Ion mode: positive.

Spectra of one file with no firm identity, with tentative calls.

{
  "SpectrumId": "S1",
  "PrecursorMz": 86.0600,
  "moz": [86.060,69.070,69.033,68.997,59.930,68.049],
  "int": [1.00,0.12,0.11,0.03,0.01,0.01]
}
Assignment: Neutral losses: NH3 to 69.033. By mass alone: 69.033 C4H5O+, 68.049 C4H6N+.

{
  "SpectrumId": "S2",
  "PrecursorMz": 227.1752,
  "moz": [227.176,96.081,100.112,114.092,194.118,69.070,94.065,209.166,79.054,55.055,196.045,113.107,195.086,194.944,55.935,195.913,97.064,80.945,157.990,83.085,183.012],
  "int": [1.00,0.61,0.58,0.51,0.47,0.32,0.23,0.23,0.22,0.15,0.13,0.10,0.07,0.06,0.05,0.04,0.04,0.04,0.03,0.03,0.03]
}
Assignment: Ion formula probably C12H23N2O2+. This spectrum alone may not be enough to confirm it.
Peaks: m/z 227.176 C12H23N2O2+ precursor | m/z 209.166 C12H21N2O+ (H2O lost) | m/z 114.092 C6H12NO+ (C6H11NO lost) | m/z 113.107 C6H13N2+ (C6H10O2 lost) | m/z 100.112 C6H14N+ (C6H9NO2 lost) | m/z 97.064 C6H9O+ (C6H14N2O lost) | m/z 96.081 C6H10N+ (C6H13NO2 lost) | m/z 94.065 C6H8N+ (C6H15NO2 lost) | m/z 83.085 C6H11+ (C6H12N2O2 lost) | m/z 79.054 C6H7+ (C6H16N2O2 lost) | m/z 69.070 C5H9+ (C7H14N2O2 lost) | m/z 55.055 C4H7+ (C8H16N2O2 lost)

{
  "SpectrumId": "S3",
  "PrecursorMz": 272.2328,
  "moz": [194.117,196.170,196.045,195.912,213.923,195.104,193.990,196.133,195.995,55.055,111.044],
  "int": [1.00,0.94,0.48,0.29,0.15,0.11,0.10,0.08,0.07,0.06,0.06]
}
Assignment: By mass alone: 55.055 C4H7+.

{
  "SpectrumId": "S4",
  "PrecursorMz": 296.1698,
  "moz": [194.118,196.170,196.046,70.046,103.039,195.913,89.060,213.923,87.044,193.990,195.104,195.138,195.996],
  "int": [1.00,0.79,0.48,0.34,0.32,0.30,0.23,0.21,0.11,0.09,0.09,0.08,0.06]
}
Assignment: By mass alone: 103.039 C4H7O3+, 89.060 C4H9O2+, 87.044 C4H7O2+.

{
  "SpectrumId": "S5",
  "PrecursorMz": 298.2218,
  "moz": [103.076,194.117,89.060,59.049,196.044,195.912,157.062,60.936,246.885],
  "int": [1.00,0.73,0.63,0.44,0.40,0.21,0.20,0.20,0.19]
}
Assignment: Ion formula probably C13H32NO6+.
Chance of each structure for C13H28O6 [M+NH4]+: COCCOCCCOCCOCCOCCOC (in silico), p=11% | 1,3-bis[2-(2-methoxyethoxy)ethoxy]propane, COCCOCCOCCCOCCOCCOC (in silico), p=5% | none of these, p=84%
Peaks: m/z 103.076 C5H11O2+ (C8H21NO4 lost) | m/z 89.060 C4H9O2+ | m/z 59.049 C3H7O+

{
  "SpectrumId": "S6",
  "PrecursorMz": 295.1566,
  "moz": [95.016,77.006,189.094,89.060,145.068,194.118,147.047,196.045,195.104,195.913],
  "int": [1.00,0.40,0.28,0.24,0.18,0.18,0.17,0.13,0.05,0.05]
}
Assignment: By mass alone: 89.060 C4H9O2+. Tentative formulas, best first: C13H27O5S+ 0.43.

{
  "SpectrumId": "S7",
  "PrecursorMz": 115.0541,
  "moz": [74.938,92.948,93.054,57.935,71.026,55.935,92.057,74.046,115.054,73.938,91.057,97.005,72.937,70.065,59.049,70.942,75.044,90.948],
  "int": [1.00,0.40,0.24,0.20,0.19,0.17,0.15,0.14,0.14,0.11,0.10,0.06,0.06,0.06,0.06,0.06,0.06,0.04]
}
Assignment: No confident match or formula.

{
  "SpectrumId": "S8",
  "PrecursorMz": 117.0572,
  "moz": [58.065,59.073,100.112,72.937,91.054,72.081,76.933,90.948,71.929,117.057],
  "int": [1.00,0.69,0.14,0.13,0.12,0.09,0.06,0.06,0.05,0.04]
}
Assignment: Not annotated.

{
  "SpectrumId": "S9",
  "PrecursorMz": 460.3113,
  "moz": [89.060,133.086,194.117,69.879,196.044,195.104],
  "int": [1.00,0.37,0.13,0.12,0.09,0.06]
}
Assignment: By mass alone: 133.086 C6H13O3+, 89.060 C4H9O2+.

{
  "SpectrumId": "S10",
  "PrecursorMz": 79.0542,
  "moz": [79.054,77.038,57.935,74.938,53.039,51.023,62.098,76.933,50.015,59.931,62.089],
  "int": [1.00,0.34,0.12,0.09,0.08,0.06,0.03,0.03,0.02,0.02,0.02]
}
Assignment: The ion is C6H7+.

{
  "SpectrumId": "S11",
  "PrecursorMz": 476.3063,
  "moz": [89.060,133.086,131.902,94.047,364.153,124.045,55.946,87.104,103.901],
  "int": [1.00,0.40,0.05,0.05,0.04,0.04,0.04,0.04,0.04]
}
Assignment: [M+NH4]+ of C20H42O11, probably decaethylene glycol, OCCOCCOCCOCCOCCOCCOCCOCCOCCOCCO. Likely class: Organooxygen compounds.
Chance of each structure for C20H42O11 [M+NH4]+: decaethylene glycol, OCCOCCOCCOCCOCCOCCOCCOCCOCCOCCO, p=71% | COC(COCCOCCOCCOCCOCCOCCOCCOCCO)OC, p=5% | none of these, p=24%
Peaks: m/z 133.086 C6H13O3+ (*CCOCCOCCO) | m/z 89.060 C4H9O2+ (*CCOCCO)

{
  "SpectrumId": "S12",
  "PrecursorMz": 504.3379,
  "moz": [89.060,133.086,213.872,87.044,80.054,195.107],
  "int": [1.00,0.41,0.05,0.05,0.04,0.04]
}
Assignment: Tentatively CCOCCOCCOCCOCCOCCOCCOCCOCCOCCOCCO (C22H46O11, [M+NH4]+). Likely class: Organooxygen compounds.
Chance of each structure for C22H46O11 [M+NH4]+: CCOCCOCCOCCOCCOCCOCCOCCOCCOCCOCCO, p=61% | OCCOCCOCCOCCOCCCCOCCOCCOCCOCCOCCO, p=3% | none of these, p=36%
Peaks: m/z 133.086 C6H13O3+ | m/z 89.060 C4H9O2+ | m/z 87.044 C4H7O2+

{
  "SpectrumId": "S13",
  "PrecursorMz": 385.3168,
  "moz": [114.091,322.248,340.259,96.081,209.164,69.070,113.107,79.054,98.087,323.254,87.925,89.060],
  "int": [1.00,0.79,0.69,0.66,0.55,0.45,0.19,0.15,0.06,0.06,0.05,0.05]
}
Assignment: Neutral losses: C2H7N to 340.259. Tentative formulas, best first: C20H41N4O3+ 0.71. The first would be C20H40N4O3 as [M+H]+. Under C20H41N4O3+: main product ions: 340.259 C18H34N3O3+, 322.248 C18H32N3O2+, 209.164 C12H21N2O+, 114.091 C6H12NO+, 113.107 C6H13N2+, 96.081 C6H10N+, 79.054 C6H7+, 69.070 C5H9+.

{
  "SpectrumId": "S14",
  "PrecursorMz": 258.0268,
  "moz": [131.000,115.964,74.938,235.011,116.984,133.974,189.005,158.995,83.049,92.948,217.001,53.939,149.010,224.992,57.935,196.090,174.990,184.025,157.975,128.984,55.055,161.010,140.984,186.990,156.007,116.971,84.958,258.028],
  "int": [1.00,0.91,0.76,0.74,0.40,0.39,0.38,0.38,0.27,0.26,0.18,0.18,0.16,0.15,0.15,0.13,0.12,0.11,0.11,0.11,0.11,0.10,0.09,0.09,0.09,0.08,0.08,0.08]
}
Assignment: Neutral losses: C2H2O3 to 184.025, C5H7NO3 to 128.984. By mass alone: 83.049 C5H7O+, 55.055 C4H7+.

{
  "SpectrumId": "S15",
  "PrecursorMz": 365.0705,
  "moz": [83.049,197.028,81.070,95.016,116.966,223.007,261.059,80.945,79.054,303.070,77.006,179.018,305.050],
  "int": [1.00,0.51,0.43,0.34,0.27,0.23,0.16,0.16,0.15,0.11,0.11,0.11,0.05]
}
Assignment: By mass alone: 83.049 C5H7O+, 81.070 C6H9+, 79.054 C6H7+.

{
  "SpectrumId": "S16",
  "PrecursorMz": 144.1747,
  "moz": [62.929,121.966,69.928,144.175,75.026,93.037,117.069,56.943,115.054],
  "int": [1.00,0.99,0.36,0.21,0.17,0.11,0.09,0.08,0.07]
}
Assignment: Ion formula probably C9H22N+. Some main peaks are unassigned, so the spectrum may be mixed.

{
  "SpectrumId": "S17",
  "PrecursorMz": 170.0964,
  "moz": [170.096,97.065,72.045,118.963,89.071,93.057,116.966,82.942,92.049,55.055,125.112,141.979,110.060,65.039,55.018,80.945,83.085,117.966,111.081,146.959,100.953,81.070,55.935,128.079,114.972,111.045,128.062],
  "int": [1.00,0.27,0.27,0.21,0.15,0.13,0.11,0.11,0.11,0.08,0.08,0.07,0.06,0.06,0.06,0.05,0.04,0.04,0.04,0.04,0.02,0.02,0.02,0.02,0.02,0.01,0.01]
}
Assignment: Ion formula probably C12H12N+.

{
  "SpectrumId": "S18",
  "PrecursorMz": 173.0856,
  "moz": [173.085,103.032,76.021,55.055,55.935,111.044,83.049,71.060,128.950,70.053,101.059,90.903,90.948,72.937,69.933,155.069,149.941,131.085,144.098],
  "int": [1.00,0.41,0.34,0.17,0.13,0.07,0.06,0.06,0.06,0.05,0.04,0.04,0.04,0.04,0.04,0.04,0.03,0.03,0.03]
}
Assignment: Ion C6H13N4S+, likely [M+H]+ of C6H12N4S; structure open. This spectrum alone may not be enough to confirm it.
Chance of each structure for C6H12N4S [M+H]+: 3-N,3-N,5-N,5-N-tetramethyl-1,2,4-thiadiazole-3,5-diamine, CN(C)c1nsc(N(C)C)n1, p=53% | none of these, p=47%
Peaks: m/z 173.085 C6H13N4S+ precursor | m/z 103.032 C3H7N2S+ (C3H6N2 lost) | m/z 76.021 C2H6NS+ (C4H7N3 lost) | m/z 71.060 C3H7N2+ (C3H6N2S lost) | m/z 55.055 C4H7+ (C2H6N4S lost)

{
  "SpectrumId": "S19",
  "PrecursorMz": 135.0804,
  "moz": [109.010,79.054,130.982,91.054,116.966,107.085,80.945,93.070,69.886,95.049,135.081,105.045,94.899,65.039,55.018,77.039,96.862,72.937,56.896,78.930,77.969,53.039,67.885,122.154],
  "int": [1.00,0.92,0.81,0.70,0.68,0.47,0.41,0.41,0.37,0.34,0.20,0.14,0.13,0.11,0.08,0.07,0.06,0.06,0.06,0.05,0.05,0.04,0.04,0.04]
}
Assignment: Ion C9H11O+, likely [M+H]+ of C9H10O; structure open.
